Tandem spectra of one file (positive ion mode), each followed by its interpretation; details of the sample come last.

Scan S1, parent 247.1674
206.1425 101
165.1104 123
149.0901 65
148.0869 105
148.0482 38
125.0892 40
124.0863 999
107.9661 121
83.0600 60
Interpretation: Best ion formula, uncertain: C12H19N6+. Confidence 0.74. Observed at 9.4 min.
Annotated peaks: 148.0869 C8H10N3+ loss of C4H9N3 | 124.0863 C6H10N3+ | 83.0600 C4H7N2+

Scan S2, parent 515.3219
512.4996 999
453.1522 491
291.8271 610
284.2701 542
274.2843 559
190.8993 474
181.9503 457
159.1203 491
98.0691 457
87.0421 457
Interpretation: Best ion formula, uncertain: C27H47O9+. This scan alone may not settle the call. Observed at 9.5 min.

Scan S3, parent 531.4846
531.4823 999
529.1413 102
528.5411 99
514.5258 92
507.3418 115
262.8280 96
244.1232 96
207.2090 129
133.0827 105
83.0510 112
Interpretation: Best ion formula, uncertain: C32H64N2NaO2+. Another ion of the same compound would help confirm this. Observed at 9.7 min.

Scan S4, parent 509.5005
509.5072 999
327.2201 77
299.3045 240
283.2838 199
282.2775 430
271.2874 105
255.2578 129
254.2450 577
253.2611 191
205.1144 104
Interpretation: No annotation. Observed at 9.7 min.

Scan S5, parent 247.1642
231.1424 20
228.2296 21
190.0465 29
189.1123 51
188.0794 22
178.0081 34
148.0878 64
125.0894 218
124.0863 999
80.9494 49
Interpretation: Best ion formula, uncertain: C11H23N2O4+. This scan alone may not settle the call. Much of the strong signal is not assigned to this ion. Observed at 9.9 min.

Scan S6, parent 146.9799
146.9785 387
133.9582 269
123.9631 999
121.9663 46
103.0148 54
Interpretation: Likely inorganic or metal-containing ion. Confidence 0.80. Observed at 10.0 min.

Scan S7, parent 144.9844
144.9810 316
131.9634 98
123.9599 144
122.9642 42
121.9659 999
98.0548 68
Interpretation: Likely inorganic or metal-containing ion. This scan alone may not settle the call. Confidence 0.51. Observed at 10.2 min.

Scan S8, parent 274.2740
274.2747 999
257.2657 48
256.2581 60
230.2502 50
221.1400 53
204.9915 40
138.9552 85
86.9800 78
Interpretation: Best ion formula, uncertain: C16H36NO2+. Observed at 10.2 min.

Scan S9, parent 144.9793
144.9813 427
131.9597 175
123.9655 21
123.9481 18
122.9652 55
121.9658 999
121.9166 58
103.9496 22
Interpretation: Likely inorganic or metal-containing ion. Confidence 0.80. Observed at 10.2 min.

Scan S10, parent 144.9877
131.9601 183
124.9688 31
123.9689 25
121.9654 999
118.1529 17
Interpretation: Likely inorganic or metal-containing ion. Confidence 0.80. Observed at 10.3 min.

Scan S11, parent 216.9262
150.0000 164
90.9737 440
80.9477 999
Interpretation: Likely inorganic or metal-containing ion. Confidence 0.80. Observed at 10.3 min.

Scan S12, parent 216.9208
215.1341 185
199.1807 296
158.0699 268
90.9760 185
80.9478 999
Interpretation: Probably not a sample metabolite as such: salt cluster ion, C2O2ClF3Na3+. This scan alone may not settle the call. Confidence 0.94. Observed at 10.4 min.

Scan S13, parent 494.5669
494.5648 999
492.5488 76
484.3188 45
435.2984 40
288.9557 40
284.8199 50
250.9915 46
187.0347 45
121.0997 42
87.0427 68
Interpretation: Best ion formula, uncertain: C34H72N+. Observed at 10.4 min.

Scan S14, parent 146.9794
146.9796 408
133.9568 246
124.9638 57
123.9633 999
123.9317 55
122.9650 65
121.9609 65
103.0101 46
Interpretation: Likely inorganic or metal-containing ion. Confidence 0.80. Observed at 10.4 min.

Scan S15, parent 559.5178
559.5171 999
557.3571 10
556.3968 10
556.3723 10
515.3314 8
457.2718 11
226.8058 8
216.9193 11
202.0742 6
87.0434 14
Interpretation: Best ion formula, uncertain: C34H68N2NaO2+. Another ion of the same compound would help confirm this. Observed at 10.4 min.

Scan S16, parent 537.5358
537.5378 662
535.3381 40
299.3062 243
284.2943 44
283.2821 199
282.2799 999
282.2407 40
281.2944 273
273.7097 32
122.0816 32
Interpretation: Tentatively N-[2-(hexadecanoylamino)ethyl]hexadecanamide, CCCCCCCCCCCCCCCC(=O)NCCNC(=O)CCCCCCCCCCCCCCC or a related isomer (C34H68N2O2, [M+H]+). Class: Fatty Acyls. This scan alone may not settle the call. Confidence 0.59. Observed at 10.4 min.
Chance of each structure for C34H68N2O2 [M+H]+: N-[2-(hexadecanoylamino)ethyl]hexadecanamide, CCCCCCCCCCCCCCCC(=O)NCCNC(=O)CCCCCCCCCCCCCCC 0.59 | something else 0.41
Annotated peaks: 537.5378 C34H69N2O2+ (precursor) | 299.3062 C18H39N2O+ | 284.2943 C18H38NO+ | 282.2799 C18H36NO+ | 282.2407 C17H32NO2+ | 281.2944 C18H37N2+

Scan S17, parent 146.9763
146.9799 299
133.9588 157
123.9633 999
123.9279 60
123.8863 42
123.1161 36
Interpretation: Likely inorganic or metal-containing ion. Confidence 0.80. Observed at 10.4 min.

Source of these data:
MS platform: maXis
Study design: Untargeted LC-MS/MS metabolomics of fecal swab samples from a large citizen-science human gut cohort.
Run details: run type: blank
Project: AmericanGut3K dataset
